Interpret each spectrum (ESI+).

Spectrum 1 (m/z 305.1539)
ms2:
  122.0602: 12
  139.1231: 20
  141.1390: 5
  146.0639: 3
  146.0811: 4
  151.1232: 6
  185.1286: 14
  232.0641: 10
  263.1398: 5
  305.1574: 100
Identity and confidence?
Small ions: 151.1232 C9H15N2+, 146.0811 C6H12NO3+, 141.1390 C8H17N2+, 139.1231 C8H15N2+. No formula scored well. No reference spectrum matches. Eluted at 1.6 min.

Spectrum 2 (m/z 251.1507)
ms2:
  110.0714: 13  # C5H8N3+
  164.0708: 6  # C9H10NO2+
  166.0613: 11  # C7H8N3O2+
  176.0919: 3
  178.1340: 7  # C10H16N3+
  223.1556: 11  # C11H19N4O+
  232.1546: 40
  233.1581: 9
  234.1238: 5  # C12H16N3O2+
  251.1505: 100  # C12H19N4O2+ (precursor)
Annotation?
Ion C12H19N4O2+, likely [M+H]+ of C12H18N4O2; structure open. A better scan would help confirm this. Eluted at 0.6 min.
Candidates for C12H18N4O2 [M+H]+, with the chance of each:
  Cyclo(histidyl-leucyl), CC(C)CC1NC(=O)C(Cc2cnc[nH]2)NC1=O (18%)
  not listed (82%)

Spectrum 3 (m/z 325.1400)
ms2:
  128.0708: 12  # C6H10NO2+
  144.1021: 83  # C7H14NO2+
  147.0588: 15
  153.1388: 75  # C9H17N2+
  181.1337: 71  # C10H17N2O+
  182.1371: 12
  209.1286: 100  # C11H17N2O2+
  210.1321: 18
  229.1551: 18
  239.0229: 16
What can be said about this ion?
Ion C15H21N2O6+, likely [M+H]+ of C15H20N2O6; structure open. Likely class: Carboxylic acids and derivatives. A better scan would help confirm this. Eluted at 1.9 min.

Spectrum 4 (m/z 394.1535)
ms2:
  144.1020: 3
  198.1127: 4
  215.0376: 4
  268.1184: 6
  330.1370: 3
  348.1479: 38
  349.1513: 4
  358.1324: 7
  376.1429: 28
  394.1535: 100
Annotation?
Precursor loses H2O to 376.1429, 2 H2O to 358.1324, CH2O2 to 348.1479. Small ions: 144.1020 C7H14NO2+. No formula scored well. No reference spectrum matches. Eluted at 1.8 min.

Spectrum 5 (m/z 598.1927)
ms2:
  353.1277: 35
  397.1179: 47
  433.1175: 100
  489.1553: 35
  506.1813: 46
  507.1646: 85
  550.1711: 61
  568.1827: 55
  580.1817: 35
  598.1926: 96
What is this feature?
Precursor loses H2O to 580.1817, CH2O to 568.1827. No formula scored well. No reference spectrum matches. Eluted at 1.5 min.

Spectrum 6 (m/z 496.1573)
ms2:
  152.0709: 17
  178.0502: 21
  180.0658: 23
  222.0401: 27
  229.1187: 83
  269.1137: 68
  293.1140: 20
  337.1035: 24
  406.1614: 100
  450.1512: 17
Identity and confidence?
Precursor loses CH2O2 to 450.1512. Small ions: 152.0709 C8H10NO2+. Tentative formulas, best first: C21H26N3O11+ (94% of fragment height); C22H30N3O6S2+ (100% of fragment height). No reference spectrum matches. Eluted at 1.2 min.

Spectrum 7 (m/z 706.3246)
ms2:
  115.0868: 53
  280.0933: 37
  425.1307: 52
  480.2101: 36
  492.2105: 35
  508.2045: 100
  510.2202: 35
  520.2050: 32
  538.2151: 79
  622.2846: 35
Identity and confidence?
Small ions: 115.0868 C5H11N2O+. No formula scored well. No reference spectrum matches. Eluted at 1.5 min.

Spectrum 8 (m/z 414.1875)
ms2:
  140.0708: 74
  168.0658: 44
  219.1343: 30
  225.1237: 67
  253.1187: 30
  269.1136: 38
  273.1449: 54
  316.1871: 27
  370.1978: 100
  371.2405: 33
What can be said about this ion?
Precursor loses CO2 to 370.1978. Small ions: 168.0658 C8H10NO3+, 140.0708 C7H10NO2+. Tentative formulas, best first: C18H28N3O8+ (88% of fragment height). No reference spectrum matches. Eluted at 1.5 min.

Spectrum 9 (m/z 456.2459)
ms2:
  127.0867: 100  # C6H11N2O+
  147.0588: 12
  155.0817: 73  # C7H11N2O2+
  171.0766: 10  # C7H11N2O3+
  268.1295: 9  # C12H18N3O4+
  302.1714: 34  # C13H24N3O5+
  326.0842: 34
  399.2242: 10  # C18H31N4O6+
  438.1370: 11
  456.2462: 12  # C20H34N5O7+ (precursor)
Best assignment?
Ion formula probably C20H34N5O7+. Eluted at 1.9 min.

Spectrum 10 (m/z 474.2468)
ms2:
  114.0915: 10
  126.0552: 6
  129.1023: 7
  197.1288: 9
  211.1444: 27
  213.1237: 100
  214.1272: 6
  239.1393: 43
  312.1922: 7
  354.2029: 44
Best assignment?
Small ions: 126.0552 C6H8NO2+, 114.0915 C6H12NO+. No formula scored well. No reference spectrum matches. Eluted at 1.7 min.

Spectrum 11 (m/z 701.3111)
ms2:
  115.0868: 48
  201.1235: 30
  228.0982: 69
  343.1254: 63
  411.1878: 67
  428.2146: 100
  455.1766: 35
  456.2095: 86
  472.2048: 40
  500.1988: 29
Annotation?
Small ions: 115.0868 C5H11N2O+. No formula scored well. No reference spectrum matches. Eluted at 1.8 min.

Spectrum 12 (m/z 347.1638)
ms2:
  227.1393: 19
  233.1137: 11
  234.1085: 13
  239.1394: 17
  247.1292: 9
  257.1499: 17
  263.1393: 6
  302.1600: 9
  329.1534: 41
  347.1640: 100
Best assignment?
Precursor loses H2O to 329.1534. Tentative formulas, best first: C15H27N2O5S+ (91% of fragment height). If right, neutral C15H26N2O5S, [M+H]+. Under C15H27N2O5S+: assigned ions: 329.1534 C15H25N2O4S+, 263.1393 C14H19N2O3+, 257.1499 C12H21N2O4+, 247.1292 C10H19N2O5+, 239.1394 C12H19N2O3+, 233.1137 C9H17N2O5+, 227.1393 C11H19N2O3+. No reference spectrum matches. Eluted at 1.4 min.

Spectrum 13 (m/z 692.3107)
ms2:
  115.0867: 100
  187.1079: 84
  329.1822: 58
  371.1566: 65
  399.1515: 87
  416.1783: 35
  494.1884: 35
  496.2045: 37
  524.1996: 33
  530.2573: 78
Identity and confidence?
Precursor loses C6H10O5 to 530.2573. Small ions: 115.0867 C5H11N2O+. No formula scored well. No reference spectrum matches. Eluted at 1.0 min.

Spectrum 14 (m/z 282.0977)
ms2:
  101.0235: 11  # C4H5O3+
  120.0810: 26
  136.0759: 100  # C8H10NO+ tyrosine immonium
  165.0549: 45  # C9H9O3+
  166.0865: 11  # C9H12NO2+
  182.0814: 29  # C9H12NO3+
  218.0815: 60  # C12H12NO3+
  236.0921: 28  # C12H14NO4+
  238.1917: 12
  241.1550: 24
Which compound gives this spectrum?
Likely O=C(O)CCC(=O)NC(Cc1ccc(O)cc1)C(=O)O (C13H15NO6, [M+H]+). Likely class: Carboxylic acids and derivatives. Eluted at 1.6 min.
Candidates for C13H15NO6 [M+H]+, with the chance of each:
  O=C(O)CCC(=O)NC(Cc1ccc(O)cc1)C(=O)O (72%)
  not listed (28%)

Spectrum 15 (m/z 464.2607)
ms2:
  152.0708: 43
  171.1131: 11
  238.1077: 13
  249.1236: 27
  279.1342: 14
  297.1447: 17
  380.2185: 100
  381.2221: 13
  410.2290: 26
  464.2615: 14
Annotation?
Precursor loses 3 H2O to 410.2290. Small ions: 171.1131 C8H15N2O2+, 152.0708 C8H10NO2+. No formula scored well. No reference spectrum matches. Eluted at 1.3 min.

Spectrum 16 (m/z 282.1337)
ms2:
  120.0809: 24
  136.0619: 11
  136.0759: 20  # C8H10NO+
  162.0412: 8
  165.0549: 10  # C9H9O3+
  166.0865: 12  # C9H12NO2+
  180.0657: 18  # C9H10NO3+
  182.0814: 13  # C9H12NO3+
  226.0712: 21  # C10H12NO5+
  282.1339: 100  # C14H20NO5+ (precursor)
What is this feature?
Ion C14H20NO5+, likely [M+H]+ of C14H19NO5; structure open. Eluted at 1.1 min.
Candidates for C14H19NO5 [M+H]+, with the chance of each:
  CC(C)(C)OC(=O)NC(Cc1ccc(O)cc1)C(=O)O (14%)
  O=C(CCCCO)NC(Cc1ccc(O)cc1)C(=O)O (in silico) (4%)
  not listed (82%)

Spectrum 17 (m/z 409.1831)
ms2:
  132.1020: 37  # C6H14NO2+
  166.0865: 21  # C9H12NO2+
  201.1235: 87  # C9H17N2O3+
  212.0919: 53  # C10H14NO4+
  229.1185: 49  # C10H17N2O4+
  247.1292: 100  # C10H19N2O5+
  250.1472: 29
  289.1397: 42  # C12H21N2O6+
  297.1085: 26  # C13H17N2O6+
  325.1397: 48  # C15H21N2O6+
Which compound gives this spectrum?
Ion C16H29N2O10+, likely [M+H]+ of C16H28N2O10; structure open. A better scan would help confirm this. Eluted at 1.9 min.

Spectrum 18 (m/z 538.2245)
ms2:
  128.1071: 51  # C7H14NO+
  148.0606: 14  # C5H10NO4+
  229.1186: 13  # C10H17N2O4+
  253.1189: 20  # C12H17N2O4+
  263.0877: 100  # C9H15N2O7+
  271.1291: 17  # C12H19N2O5+
  305.0984: 10  # C11H17N2O8+
  376.1720: 24  # C15H26N3O8+
  418.1824: 49  # C17H28N3O9+
  454.1825: 18  # C20H28N3O9+
Best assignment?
Ion C21H36N3O13+, likely [M+H]+ of C21H35N3O13; structure open. Eluted at 0.8 min.

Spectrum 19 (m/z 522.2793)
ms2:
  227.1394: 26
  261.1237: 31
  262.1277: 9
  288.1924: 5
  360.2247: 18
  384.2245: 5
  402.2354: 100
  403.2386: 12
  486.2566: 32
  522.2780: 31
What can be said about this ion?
Tentative formulas, best first: C24H41N3NaO8+ (91% of fragment height). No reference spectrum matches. Eluted at 1.6 min.

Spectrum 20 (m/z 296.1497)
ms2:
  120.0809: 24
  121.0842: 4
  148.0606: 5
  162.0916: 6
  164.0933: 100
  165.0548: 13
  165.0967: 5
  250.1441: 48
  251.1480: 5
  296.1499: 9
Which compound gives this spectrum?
Ion C15H22NO5+, likely [M+H]+ of C15H21NO5; structure open. Eluted at 1.0 min.

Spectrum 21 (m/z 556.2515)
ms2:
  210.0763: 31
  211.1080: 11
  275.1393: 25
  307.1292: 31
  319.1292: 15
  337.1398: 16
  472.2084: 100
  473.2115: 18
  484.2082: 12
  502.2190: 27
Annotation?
Precursor loses 3 H2O to 502.2190. Tentative formulas, best first: C25H38N3O11+ (95% of fragment height). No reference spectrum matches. Eluted at 2.0 min.

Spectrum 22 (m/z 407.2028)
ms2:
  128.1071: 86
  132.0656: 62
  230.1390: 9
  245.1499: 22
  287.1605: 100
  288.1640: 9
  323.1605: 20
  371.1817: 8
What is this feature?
Precursor loses C6H10O5 to 245.1499. Tentative formulas, best first: C17H31N2O9+ (83% of fragment height). If right, neutral C17H30N2O9, [M+H]+. Under C17H31N2O9+: fragment formulas: 371.1817 C17H27N2O7+, 323.1605 C16H23N2O5+, 287.1605 C13H23N2O5+, 245.1499 C11H21N2O4+, 230.1390 C11H20NO4+, 132.0656 C5H10NO3+, 128.1071 C7H14NO+. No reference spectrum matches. Eluted at 0.6 min.

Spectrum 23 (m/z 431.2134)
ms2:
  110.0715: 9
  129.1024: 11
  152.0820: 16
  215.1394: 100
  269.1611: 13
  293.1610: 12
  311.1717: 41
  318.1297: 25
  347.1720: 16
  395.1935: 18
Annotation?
Precursor loses 2 H2O to 395.1935, C6H10O5 to 269.1611. Tentative formulas, best first: C18H31N4O8+ (93% of fragment height). If right, neutral C18H30N4O8, [M+H]+. Under C18H31N4O8+: peaks explained: 395.1935 C18H27N4O6+, 347.1720 C17H23N4O4+, 318.1297 C12H20N3O7+, 311.1717 C14H23N4O4+, 269.1611 C12H21N4O3+, 215.1394 C10H19N2O3+, 152.0820 C7H10N3O+, 110.0715 C5H8N3+. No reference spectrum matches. Eluted at 0.9 min.

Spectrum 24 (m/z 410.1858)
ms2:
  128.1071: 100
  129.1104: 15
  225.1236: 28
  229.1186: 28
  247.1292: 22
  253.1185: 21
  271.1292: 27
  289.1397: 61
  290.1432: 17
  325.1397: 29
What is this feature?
Small ions: 128.1071 C7H14NO+. No formula scored well. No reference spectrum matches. Eluted at 0.7 min.

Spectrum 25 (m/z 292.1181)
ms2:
  120.0810: 27
  129.1024: 26
  130.0654: 33  # C9H8N+
  171.1131: 67
  228.1024: 36  # C14H14NO2+
  244.0972: 36  # C14H14NO3+
  246.1129: 59  # C14H16NO3+
  247.1077: 61
  251.1006: 39
  292.1178: 100  # C15H18NO5+ (precursor)
Which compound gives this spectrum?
Ion formula probably C15H18NO5+. Eluted at 0.8 min.

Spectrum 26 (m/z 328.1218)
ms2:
  120.0808: 55
  127.0213: 27  # C6H7OS+
  145.0319: 37  # C6H9O2S+
  163.0425: 100  # C6H11O3S+
  166.0865: 51  # C9H12NO2+
  208.0971: 26  # C11H14NO3+
  211.1443: 45
  244.0971: 54  # C14H14NO3+
  282.1160: 41  # C14H20NO3S+
  292.1007: 24  # C15H18NO3S+
What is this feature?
Ion C15H22NO5S+, likely [M+H]+ of C15H21NO5S; structure open. Eluted at 1.9 min.

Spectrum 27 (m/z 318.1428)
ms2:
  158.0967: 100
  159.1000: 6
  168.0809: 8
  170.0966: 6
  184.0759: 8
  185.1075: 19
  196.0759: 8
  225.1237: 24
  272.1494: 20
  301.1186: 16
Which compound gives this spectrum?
Small ions: 158.0967 C11H12N+. Tentative formulas, best first: C14H21N3NaO4+ (83% of fragment height). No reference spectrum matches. Eluted at 1.4 min.

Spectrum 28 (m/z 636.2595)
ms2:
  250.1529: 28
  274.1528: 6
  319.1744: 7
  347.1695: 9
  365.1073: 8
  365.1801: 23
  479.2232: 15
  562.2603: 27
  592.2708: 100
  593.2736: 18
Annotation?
Precursor loses CO2 to 592.2708, C2H2O3 to 562.2603. No formula scored well. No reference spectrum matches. Eluted at 1.7 min.

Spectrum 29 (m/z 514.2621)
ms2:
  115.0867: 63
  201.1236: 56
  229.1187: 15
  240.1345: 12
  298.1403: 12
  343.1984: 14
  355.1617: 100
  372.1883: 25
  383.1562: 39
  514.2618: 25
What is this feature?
Small ions: 115.0867 C5H11N2O+. No formula scored well. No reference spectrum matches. Eluted at 1.5 min.

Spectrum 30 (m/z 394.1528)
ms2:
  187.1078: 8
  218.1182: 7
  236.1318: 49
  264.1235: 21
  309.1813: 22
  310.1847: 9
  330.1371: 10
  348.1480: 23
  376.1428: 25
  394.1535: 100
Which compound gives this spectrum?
Precursor loses H2O to 376.1428, CH2O2 to 348.1480, CH2O2 + H2O to 330.1371. Tentative formulas, best first: C19H25ClN3O4+ (80% of fragment height); C18H25N3O5P+ (88% of fragment height). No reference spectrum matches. Eluted at 0.8 min.

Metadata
Source: Lysinibacillus sp. BK089
MS platform: Q Exactive
Sample metadata: strain: Lysinibacillus sp. BK089; method: C18 reverse phase, positive mode, Q Exactive; extract: methanol-water (1:1); medium: R2A; material: culture supernatant
Project: Populus trees 153 microbial isolates
